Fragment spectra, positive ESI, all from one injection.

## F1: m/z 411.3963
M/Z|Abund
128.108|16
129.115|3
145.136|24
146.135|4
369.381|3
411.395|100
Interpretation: Tentative composition C25H51N2O2+. It comes off at 10.2 min.

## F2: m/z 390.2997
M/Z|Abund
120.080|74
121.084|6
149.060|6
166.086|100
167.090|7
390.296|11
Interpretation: [M+H]+ of C24H39NO3; probably Phe-C15:0, CCCCCCCCCCCCCCC(=O)NC(Cc1ccccc1)C(=O)O or a near isomer. Class: Carboxylic acids and derivatives. It comes off at 9.8 min.
Peak assignments: m/z 120.080 C8H10N+ | m/z 149.060 C9H9O2+ | m/z 166.086 C9H12NO2+
Possible structures for C24H39NO3 [M+H]+ (probability): Phe-C15:0, CCCCCCCCCCCCCCC(=O)NC(Cc1ccccc1)C(=O)O (0.86) | something else (0.14)

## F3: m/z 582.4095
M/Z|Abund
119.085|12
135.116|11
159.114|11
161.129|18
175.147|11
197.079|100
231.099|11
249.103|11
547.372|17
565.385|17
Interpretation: Precursor loses NH3 to 565.385, H2O + NH3 to 547.372. Formula: undetermined. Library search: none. It comes off at 12.0 min.

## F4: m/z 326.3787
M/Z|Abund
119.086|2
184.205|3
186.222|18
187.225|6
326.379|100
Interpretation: Tentatively Didecyl-dimethylammonium, CCCCCCCCCC[N+](C)(C)CCCCCCCCCC or a related isomer (C22H48N, [M]+). Class: Organonitrogen compounds. It comes off at 9.1 min.
Peak assignments: m/z 184.205 C12H26N+ | m/z 186.222 C12H28N+ | m/z 326.379 C22H48N+ precursor
Possible structures for C22H48N [M]+ (probability): Didecyl-dimethylammonium, CCCCCCCCCC[N+](C)(C)CCCCCCCCCC (0.58) | decyl-dimethyl-(8-methylnonyl)azanium, CCCCCCCCCC[N+](C)(C)CCCCCCCC(C)C (0.05) | something else (0.37)

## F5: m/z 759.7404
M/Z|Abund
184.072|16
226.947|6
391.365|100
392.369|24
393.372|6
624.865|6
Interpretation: Ion C46H96N4NaO2+, likely [2M+Na]+ of C23H48N2O; structure open. Another ion of the same compound would help confirm this. It comes off at 8.6 min.
Peak assignments: m/z 391.365 C23H48N2NaO+

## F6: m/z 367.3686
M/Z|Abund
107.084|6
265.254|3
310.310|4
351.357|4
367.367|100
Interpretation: Tentative composition C23H47N2O+. It comes off at 8.0 min.
Peak assignments: m/z 107.084 C8H11+ | m/z 265.254 C18H33O+ | m/z 310.310 C20H40NO+ loss of C3H7N | m/z 367.367 C23H47N2O+ precursor

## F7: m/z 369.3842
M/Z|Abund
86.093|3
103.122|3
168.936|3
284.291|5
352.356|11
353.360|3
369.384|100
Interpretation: Ion C23H49N2O+, likely [M+H]+ of C23H48N2O; structure open. It comes off at 8.6 min.

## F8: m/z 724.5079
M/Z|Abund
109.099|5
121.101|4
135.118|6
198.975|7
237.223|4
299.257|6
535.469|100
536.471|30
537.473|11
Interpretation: By mass alone: 135.118 C10H15+. Formula: undetermined. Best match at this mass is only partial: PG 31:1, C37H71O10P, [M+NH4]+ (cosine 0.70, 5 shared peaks). It comes off at 11.8 min.

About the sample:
The study covers: Pseudomonas, Stenotrophomonas, Achromobacter
Mass spectrometer: maXis
Study design: Microbial isolates from cystic fibrosis lungs (Pseudomonas, Stenotrophomonas, Achromobacter) were profiled by LC-MS. Runs include cultures on different media, with no defined treatment comparison.
Material: bacterial culture
Health: cystic fibrosis lung isolate
Study: MicrobialIsolates CFlungs
